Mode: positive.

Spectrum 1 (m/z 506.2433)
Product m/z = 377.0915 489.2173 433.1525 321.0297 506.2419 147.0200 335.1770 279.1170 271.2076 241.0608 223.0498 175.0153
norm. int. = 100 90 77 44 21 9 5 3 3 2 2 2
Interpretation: Likely formula C23H38O7P2 ([M+NH4]+, ion C23H42NO7P2+). Confidence 0.81. Elutes at 2.0 min.
Fragment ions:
  506.2419 = C23H42NO7P2+ precursor
  489.2173 = C23H39O7P2+ (NH3 lost)
  433.1525 = C19H31O7P2+ (C4H11N lost)
  377.0915 = C15H23O7P2+
  335.1770 = C19H28O3P+
  321.0297 = C11H15O7P2+
  147.0200 = C5H8O3P+
Possible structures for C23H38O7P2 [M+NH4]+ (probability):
  CC(C)(C)c1cc(C(C)(C)C)c(OP2OCC3(CO2)COP(=O)(O)OC3)c(C(C)(C)C)c1 (in silico) 0.18
  not listed 0.82

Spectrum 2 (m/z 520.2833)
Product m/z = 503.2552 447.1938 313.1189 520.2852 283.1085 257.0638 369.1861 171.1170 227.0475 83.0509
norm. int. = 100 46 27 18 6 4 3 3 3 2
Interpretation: Mass differences fit NH3 to 503.2552. Elutes at 2.0 min.

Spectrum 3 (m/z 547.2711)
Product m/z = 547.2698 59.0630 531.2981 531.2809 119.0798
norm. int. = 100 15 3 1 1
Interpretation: Tentative composition C25H45N2O7P2+. Another ion of the same compound would help confirm this. Elutes at 2.0 min.

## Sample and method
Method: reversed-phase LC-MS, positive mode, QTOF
Run type: pooled QC
Data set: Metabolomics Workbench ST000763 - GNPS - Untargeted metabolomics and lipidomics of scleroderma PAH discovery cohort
